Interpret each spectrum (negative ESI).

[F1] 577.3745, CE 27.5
strong (>30%): 317.160 [C15H25O7-] 277.217 [C18H29O2-] 243.123 [C12H19O5-] 225.113 [C12H17O4-] 207.102 [C12H15O3-] 181.123 [C11H17O2-]
medium (5-30%): 577.376 [C33H53O8- (precursor)] 299.150 [C15H23O6-] 278.220 226.116 199.134 [C11H19O3-] 163.112 125.096 [C8H13O-] 99.008 71.049
weak (<5%): 565.886 472.783 409.926 359.382 318.164 298.699 293.211 208.106 183.138 182.126 171.102 164.115 142.026 123.081 97.065 97.028 71.013 64.077 59.013 57.033
Result: C33H53O8-; most likely C33H54O8 as [M-H]-. No structure assigned.

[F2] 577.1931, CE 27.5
strong (>30%): 373.129 [C20H21O7-] 355.119 [C20H19O6-] 343.119 [C19H19O6-] 167.034 [C8H7O4-] 152.011 [C7H4O4-•] 151.039 [C8H7O3-] 59.013
medium (5-30%): 496.160 357.099 [C19H17O7-] 344.123 340.096 [C19H16O6-•] 325.109 [C19H17O5-] 313.107 310.086 299.020 203.071 [C12H11O3-] 191.071 [C11H11O3-] 191.034 [C10H7O4-] 190.063 [C11H10O3-•] 189.055 [C11H9O3-] 176.047 175.039 [C10H7O3-] 163.039 [C9H7O3-] 149.024 [C8H5O3-] 137.024 [C7H5O3-] 136.015 125.024 [C6H5O3-] 124.016 123.008 113.023 108.021 101.023 96.959 89.023 85.028 71.013
Result: C28H33O13-; most likely C28H34O13 as [M-H]-. No structure assigned.

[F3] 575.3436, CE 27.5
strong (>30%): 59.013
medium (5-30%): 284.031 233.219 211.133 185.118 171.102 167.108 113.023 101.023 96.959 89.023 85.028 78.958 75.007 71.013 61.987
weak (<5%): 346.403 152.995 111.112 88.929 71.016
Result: Composition C29H51O11-; not identified further.

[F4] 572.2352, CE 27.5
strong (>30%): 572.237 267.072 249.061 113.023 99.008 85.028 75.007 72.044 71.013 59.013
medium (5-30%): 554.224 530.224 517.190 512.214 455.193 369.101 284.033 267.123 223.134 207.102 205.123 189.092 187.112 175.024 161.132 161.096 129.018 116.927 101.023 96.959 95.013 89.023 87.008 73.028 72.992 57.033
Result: Precursor loses C2H2O to 530.224, C2H4O2 to 512.214.

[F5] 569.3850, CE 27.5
strong (>30%): 569.384 [C35H53O6- (precursor)]
medium (5-30%): 497.364 [C32H49O4- (loss of C3H4O2)]
weak (<5%): 498.367 455.352 [C30H47O3-] 437.341 423.329 113.023 85.028 71.013 57.033
Result: Ion formula probably C35H53O6-.
Candidates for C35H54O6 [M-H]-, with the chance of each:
- CC1(C(=O)O)CCC2(C)CCC3(C)C(=CCC4C5(C)CCC(OC(=O)CCCC(=O)O)C(C)(C)C5CCC43C)C2C1 (14%)
- C=C(C)C1CC(C(=O)O)C2CCC3(C)C(CCC4C5(C)CCC(OC(=O)CC(C)C(=O)O)C(C)(C)C5CCC43C)C12 (6%)
- CC=CC1CCC2(C(=O)OCC(=O)OC)CCC3(C)C(CCC4C5(C)CCC(OC(C)=O)C(C)(C)C5CCC43C)C12 (5%)
- C=C(C)C1CCC2(C(=O)OCC(=O)OC)CCC3(C)C(CCC4C5(C)CCC(OC(C)=O)C(C)(C)C5CCC43C)C12 (4%)
- something else (71%)

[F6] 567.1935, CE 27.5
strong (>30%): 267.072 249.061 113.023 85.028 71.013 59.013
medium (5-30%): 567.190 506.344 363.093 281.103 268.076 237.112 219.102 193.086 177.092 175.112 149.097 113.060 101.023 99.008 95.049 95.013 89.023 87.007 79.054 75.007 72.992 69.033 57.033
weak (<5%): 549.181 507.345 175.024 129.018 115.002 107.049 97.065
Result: Tentative formulas, best first: C24H31N4O12- (score 0.18, explains 84%).

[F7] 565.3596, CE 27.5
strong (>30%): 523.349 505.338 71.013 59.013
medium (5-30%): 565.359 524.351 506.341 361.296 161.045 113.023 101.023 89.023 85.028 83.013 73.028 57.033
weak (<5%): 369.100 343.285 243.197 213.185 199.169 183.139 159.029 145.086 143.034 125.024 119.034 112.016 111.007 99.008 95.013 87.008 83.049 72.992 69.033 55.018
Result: Precursor loses C2H2O to 523.349, C2H4O2 to 505.338.

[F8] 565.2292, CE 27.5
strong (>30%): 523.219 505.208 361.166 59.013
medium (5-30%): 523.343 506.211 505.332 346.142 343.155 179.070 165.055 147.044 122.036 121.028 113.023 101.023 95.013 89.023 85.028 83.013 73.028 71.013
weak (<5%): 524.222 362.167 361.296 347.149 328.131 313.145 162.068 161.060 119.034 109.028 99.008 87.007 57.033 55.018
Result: Precursor loses C2H2O to 523.219, C2H4O2 to 505.208. Small ions: 122.036 C5H4N3O-.

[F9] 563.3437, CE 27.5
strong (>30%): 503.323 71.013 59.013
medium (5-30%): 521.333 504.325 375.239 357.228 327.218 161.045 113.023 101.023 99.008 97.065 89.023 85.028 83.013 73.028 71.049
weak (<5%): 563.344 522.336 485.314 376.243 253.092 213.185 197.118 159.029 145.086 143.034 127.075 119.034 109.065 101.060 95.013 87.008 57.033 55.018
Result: Precursor loses C2H2O to 521.333, C2H4O2 to 503.323.

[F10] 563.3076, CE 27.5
strong (>30%): 327.218 [C18H31O5-] 253.093 [C9H17O8-] 59.013
medium (5-30%): 521.333 503.323 328.221 229.144 [C12H21O4-] 211.133 [C12H19O3-] 171.102 [C9H15O3-] 161.045 [C6H9O5-] 113.023 101.023 97.065 89.023 85.028 71.013
weak (<5%): 504.327 359.280 309.208 291.196 [C18H27O3-] 254.096 239.128 229.181 221.118 [C13H17O3-] 209.118 183.138 179.055 177.127 163.039 119.049 119.034 95.013 83.013 73.028 72.992 57.033
Result: Tentatively the lipid MGMG 18:2;O3 (C27H48O12, [M-H]-).

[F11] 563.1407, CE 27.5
strong (>30%): 563.141 [C26H27O14- (precursor)] 284.033 [C15H8O6-•] 255.030 227.035 [C13H7O4-]
medium (5-30%): 285.039 256.035 59.013
weak (<5%): 399.071 398.143 329.139 300.027 283.024 267.072 257.046 229.050 228.039 211.039 189.055 187.039 178.998 165.055 151.002 135.008 132.021 113.023 107.013 96.959 93.033 85.028 83.013
Result: Tentatively CC1OC(OC2C(Oc3c(-c4ccc(O)cc4)oc4cc(O)cc(O)c4c3=O)OCC(O)C2O)C(O)C(O)C1O or a related isomer (C26H28O14, [M-H]-).
Candidates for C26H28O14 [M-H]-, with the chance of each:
- Artabotryside B, CC1OC(OC2C(Oc3c(-c4ccc(O)cc4)oc4cc(O)cc(O)c4c3=O)OC(CO)C2O)C(O)C(O)C1O (30%)
- CC1OC(OC2C(Oc3c(-c4ccc(O)cc4)oc4cc(O)cc(O)c4c3=O)OCC(O)C2O)C(O)C(O)C1O (8%)
- something else (62%)

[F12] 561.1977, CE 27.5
strong (>30%): 339.123 [C20H19O5-] 327.124 [C19H19O5-] 312.099 309.077 [C18H13O5-] 59.013
medium (5-30%): 340.126 328.126 327.089 324.102 323.092 [C19H15O5-] 310.079 309.114 [C19H17O4-] 297.077 [C17H13O5-] 294.090 293.083 [C18H13O4-] 291.065 281.082 [C17H13O4-] 279.066 [C17H11O4-] 269.082 [C16H13O4-] 263.129 [C15H19O4-] 263.073 253.089 222.053 211.134 [C12H19O3-] 175.039 125.023 121.028 115.003 113.023 [C5H5O3-] 99.008 [C4H3O3-] 96.959 89.023 85.028 75.007 71.013
weak (<5%): 145.028
Result: C28H33O12-; most likely C28H34O12 as [M-H]-. No structure assigned.

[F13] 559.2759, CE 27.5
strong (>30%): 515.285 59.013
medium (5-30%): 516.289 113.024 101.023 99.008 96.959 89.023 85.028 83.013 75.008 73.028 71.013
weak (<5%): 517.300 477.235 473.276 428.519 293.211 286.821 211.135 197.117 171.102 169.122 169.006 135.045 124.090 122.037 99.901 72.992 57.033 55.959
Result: Ion formula probably C27H43O12-. This spectrum alone may not be enough to confirm it.

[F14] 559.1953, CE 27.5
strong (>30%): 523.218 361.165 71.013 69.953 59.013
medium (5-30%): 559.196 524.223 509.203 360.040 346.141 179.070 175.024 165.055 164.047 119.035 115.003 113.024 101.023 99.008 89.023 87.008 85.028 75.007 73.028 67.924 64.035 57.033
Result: Composition C26H36ClO11-; not identified further.

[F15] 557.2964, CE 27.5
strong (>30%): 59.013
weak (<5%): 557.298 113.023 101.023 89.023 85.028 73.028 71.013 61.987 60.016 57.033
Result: Ion formula probably C28H45O11-. This spectrum alone may not be enough to confirm it.

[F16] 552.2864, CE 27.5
strong (>30%): 502.294 277.217 [C18H29O2-]
medium (5-30%): 503.297 278.221 253.217 [C16H29O2-] 224.069 78.958 61.987
weak (<5%): 242.079 187.097 168.043 152.995 125.096 59.013
Result: Tentatively the lipid LPC 18:3 (C26H48NO7P, [M+Cl]-).

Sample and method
Study organism: Sesbania cannabina
Mass spectrometer: Q Exactive
Study: Reference metabolome of Sesbania cannabina, several tissues, redundant spectra removed
